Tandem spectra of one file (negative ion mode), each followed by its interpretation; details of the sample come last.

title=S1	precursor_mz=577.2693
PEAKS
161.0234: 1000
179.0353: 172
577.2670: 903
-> Assigned ions: 179.0353 C9H7O4-, 161.0234 C9H5O3-. C30H41O11-; most likely C30H42O11 as [M-H]-. No structure assigned. (p = 0.96). RT 4.5 min. Energy setting: 30.

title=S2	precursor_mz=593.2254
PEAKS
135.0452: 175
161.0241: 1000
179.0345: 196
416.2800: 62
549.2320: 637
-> Formula candidates: C29H37O13- (91% of fragment height). The first would be C29H38O13 as [M-H]-. If C29H37O13-: main product ions: 549.2320 C28H37O11-, 161.0241 C9H5O3-. RT 4.5 min. Energy setting: 30.

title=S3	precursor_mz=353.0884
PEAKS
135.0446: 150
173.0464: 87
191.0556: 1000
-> [M-H]- of C16H18O9: Chlorogenic Acid, O=C(C=Cc1ccc(O)c(O)c1)OC1CC(O)(C(=O)O)CC(O)C1O, or an isomer much like it. (p = 0.97). RT 4.6 min. Energy setting: 30.
Ranked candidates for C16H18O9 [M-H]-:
  0.44 Chlorogenic Acid, O=C(C=Cc1ccc(O)c(O)c1)OC1CC(O)(C(=O)O)CC(O)C1O
  0.56 something else

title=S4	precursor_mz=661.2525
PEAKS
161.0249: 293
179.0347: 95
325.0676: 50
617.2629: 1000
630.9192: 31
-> Losses from the precursor: CO2 to 617.2629. Best ion formula, uncertain: C33H41O14-. A better scan would help confirm this. RT 4.6 min. Energy setting: 30.

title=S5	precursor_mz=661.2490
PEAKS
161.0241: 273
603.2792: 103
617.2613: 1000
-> Best ion formula, uncertain: C33H41O14-. (p = 0.78). RT 4.6 min. Energy setting: 30.

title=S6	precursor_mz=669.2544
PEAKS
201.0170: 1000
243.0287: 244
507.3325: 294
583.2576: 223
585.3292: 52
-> Best ion formula, uncertain: C33H42NaO13-. Another ion of the same compound would help confirm this. (p = 0.80). RT 4.6 min. Energy setting: 30.

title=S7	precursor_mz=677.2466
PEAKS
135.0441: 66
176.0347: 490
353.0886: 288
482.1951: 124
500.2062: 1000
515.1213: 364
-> Formula candidates: C34H37N4O11- (100% of fragment height). RT 4.6 min. Energy setting: 30.

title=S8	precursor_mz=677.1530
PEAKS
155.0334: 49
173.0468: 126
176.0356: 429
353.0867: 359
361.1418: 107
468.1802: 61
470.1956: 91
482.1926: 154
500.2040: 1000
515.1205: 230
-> Composition C34H29O15-; not identified further. A better scan would help confirm this. Much of the strong signal is not assigned to this ion. The spectrum may be mixed. RT 4.6 min. Energy setting: 30.

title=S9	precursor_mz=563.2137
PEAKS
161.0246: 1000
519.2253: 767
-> Composition C28H35O12-; not identified further. (p = 0.91). RT 4.7 min. Energy setting: 30.

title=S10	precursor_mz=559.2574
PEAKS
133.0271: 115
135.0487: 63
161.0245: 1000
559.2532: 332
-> Best ion formula, uncertain: C30H39O10-. A better scan would help confirm this. (p = 0.70). RT 4.7 min. Energy setting: 30.

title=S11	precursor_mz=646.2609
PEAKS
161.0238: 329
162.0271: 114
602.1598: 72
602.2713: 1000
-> Losses from the precursor: CO2 to 602.2713. Best ion formula, uncertain: C33H41O13-. What was isolated is the M+1 isotope of that ion. RT 4.7 min. Energy setting: 30.

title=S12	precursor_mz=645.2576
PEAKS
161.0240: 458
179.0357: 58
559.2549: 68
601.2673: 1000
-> Losses from the precursor: CO2 to 601.2673. Fragment formulas: 559.2549 C30H39O10-, 161.0240 C9H5O3-. Best ion formula, uncertain: C33H41O13-. RT 4.7 min. Energy setting: 30.

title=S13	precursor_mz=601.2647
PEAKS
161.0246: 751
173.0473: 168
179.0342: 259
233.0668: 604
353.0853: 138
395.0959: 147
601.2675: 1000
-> Best ion formula, uncertain: C32H41O11-. Another ion of the same compound would help confirm this. (p = 0.77). RT 4.7 min. Energy setting: 30.

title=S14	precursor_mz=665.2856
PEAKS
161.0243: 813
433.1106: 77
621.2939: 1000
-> Losses from the precursor: CO2 to 621.2939. Composition C33H45O14-; not identified further. A better scan would help confirm this. RT 4.7 min. Energy setting: 30.

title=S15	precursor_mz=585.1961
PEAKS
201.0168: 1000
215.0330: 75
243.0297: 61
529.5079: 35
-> Best ion formula, uncertain: C28H34NaO12-. Another ion of the same compound would help confirm this. (p = 0.89). RT 4.7 min. Energy setting: 30.

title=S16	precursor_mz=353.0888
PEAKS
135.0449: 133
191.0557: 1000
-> [M-H]- of C16H18O9: Chlorogenic Acid, O=C(C=Cc1ccc(O)c(O)c1)OC1CC(O)(C(=O)O)CC(O)C1O, or an isomer much like it. (p = 0.94). RT 4.7 min. Energy setting: 30.
Ranked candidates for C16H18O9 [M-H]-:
  0.39 Chlorogenic Acid, O=C(C=Cc1ccc(O)c(O)c1)OC1CC(O)(C(=O)O)CC(O)C1O
  0.07 Cryptochlorogenic acid, O=C(C=Cc1ccc(O)c(O)c1)OC1C(O)CC(O)(C(=O)O)CC1O
  0.04 1-Caffeoylquinic acid, O=C(C=Cc1ccc(O)c(O)c1)OC1(C(=O)O)CC(O)C(O)C(O)C1
  0.50 something else

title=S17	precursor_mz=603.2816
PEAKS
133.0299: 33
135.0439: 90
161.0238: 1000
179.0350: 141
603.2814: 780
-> Best ion formula, uncertain: C32H43O11-. (p = 0.68). RT 4.7 min. Energy setting: 30.

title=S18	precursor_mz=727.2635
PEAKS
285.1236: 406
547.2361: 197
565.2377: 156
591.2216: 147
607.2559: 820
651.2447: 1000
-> Formula candidates: C38H39N4O11- (100% of fragment height). RT 4.7 min. Energy setting: 30.

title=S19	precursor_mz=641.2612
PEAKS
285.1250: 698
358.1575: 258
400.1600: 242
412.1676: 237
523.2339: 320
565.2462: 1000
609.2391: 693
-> C35H37N4O8-; most likely C35H38N4O8 as [M-H]-. No structure assigned. (p = 0.98). RT 4.8 min. Energy setting: 30.
Ranked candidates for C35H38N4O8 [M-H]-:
  0.30 Ep-PxB-6, C=CC1=C(C)C(=Cc2[nH]c(C3c4[nH]c(Cc5[nH]c(C=O)c(C)c5CCO)c(C)c4C(=O)C3C(=O)OC)c(CCC(=O)O)c2C)NC1=O
  0.04 C=CC1=C(C)C(Cc2[nH]c(C3c4[nH]c(Cc5[nH]c(C=O)c(C=O)c5CC)c(C)c4C(=O)C3C(=O)OC)c(CCC(=O)O)c2C)NC1=O (in silico)
  0.66 something else

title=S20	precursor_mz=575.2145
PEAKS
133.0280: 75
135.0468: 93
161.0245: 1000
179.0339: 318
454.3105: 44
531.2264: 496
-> Best ion formula, uncertain: C29H35O12-. Another ion of the same compound would help confirm this. (p = 0.53). RT 4.8 min. Energy setting: 30.

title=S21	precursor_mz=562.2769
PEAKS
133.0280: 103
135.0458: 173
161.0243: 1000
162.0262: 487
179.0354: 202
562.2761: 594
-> C30H41O10-; most likely C30H42O10 as [M-H]-. No structure assigned. What was isolated is the M+1 isotope of that ion. (p = 0.85). RT 4.8 min. Energy setting: 30.

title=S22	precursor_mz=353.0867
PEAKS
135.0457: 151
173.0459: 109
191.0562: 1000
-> [M-H]- of C16H18O9, probably Chlorogenic Acid, O=C(C=Cc1ccc(O)c(O)c1)OC1CC(O)(C(=O)O)CC(O)C1O. Likely class: Organooxygen compounds. (p = 0.88). RT 4.8 min. Energy setting: 30.
Ranked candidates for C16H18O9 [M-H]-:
  0.88 Chlorogenic Acid, O=C(C=Cc1ccc(O)c(O)c1)OC1CC(O)(C(=O)O)CC(O)C1O
  0.12 something else

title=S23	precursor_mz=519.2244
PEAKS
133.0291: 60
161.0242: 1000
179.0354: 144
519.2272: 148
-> Fragment formulas: 179.0354 C9H7O4-, 161.0242 C9H5O3-. Best ion formula, uncertain: C27H35O10-. (p = 0.73). RT 4.8 min. Energy setting: 30.

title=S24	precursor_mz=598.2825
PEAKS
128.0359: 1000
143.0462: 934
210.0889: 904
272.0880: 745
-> Best ion formula, uncertain: C28H44N3O9S-. A better scan would help confirm this. (p = 0.72). RT 4.9 min. Energy setting: 30.

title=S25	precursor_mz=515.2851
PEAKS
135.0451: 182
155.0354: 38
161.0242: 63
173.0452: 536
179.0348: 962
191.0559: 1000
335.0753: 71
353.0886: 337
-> Formula candidates: C26H43O10- (78% of fragment height). The first would be C26H44O10 as [M-H]-. If C26H43O10-: assigned ions: 191.0559 C7H11O6-, 179.0348 C9H7O4-, 173.0452 C7H9O5-, 135.0451 C8H7O2-. The spectrum may be mixed. RT 4.9 min. Energy setting: 30.

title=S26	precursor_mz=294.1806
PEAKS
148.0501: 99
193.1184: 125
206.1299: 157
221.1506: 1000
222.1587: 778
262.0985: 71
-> Best ion formula, uncertain: C17H25O4-. What was isolated is the M+1 isotope of that ion. RT 4.9 min. Energy setting: 30.

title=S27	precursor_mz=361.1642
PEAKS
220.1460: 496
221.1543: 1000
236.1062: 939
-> Tentatively CC(C)(C)C1=CC(O)(CCC(=O)O)C=C(C(C)(C)C)C1=O (C17H26O4, [M-H+HCOONa]-). Another ion of the same compound would help confirm this. (p = 0.54). RT 4.9 min. Energy setting: 30.

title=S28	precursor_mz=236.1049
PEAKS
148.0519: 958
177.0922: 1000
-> Best ion formula, uncertain: C11H14N3O3-. A better scan would help confirm this. RT 4.9 min. Energy setting: 30.

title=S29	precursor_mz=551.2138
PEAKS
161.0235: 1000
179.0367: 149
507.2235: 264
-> Losses from the precursor: CO2 to 507.2235. Best ion formula, uncertain: C27H35O12-. (p = 0.83). RT 4.9 min. Energy setting: 30.
Ranked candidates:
  0.07 CCC1C(OC2OC(CO)C(O)C(O)C2O)CC=C(C(=O)OC)C1CCOC(=O)C=Cc1ccc(O)c(O)c1 as [M-H]- (in silico)
  0.04 CC(C)=CC(=O)C=C(C)CCOC1OC(COC(=O)C=Cc2ccc(O)c(O)c2)C(O)C(O)C1O as [M+CH3COO]-
  0.89 something else

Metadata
Organism or sample type: Ipomoea batatas
Acquired on: Shimadzu LCMS-9030
Strain: Jane
Extract: 80% methanol
Material: leaves
Method: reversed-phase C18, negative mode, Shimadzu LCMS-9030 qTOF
Sample metadata: chromatography: Reversed phase; Shim pack Velox C18 (100 x 2.1 mm, 2.7 um); number: 2
Study: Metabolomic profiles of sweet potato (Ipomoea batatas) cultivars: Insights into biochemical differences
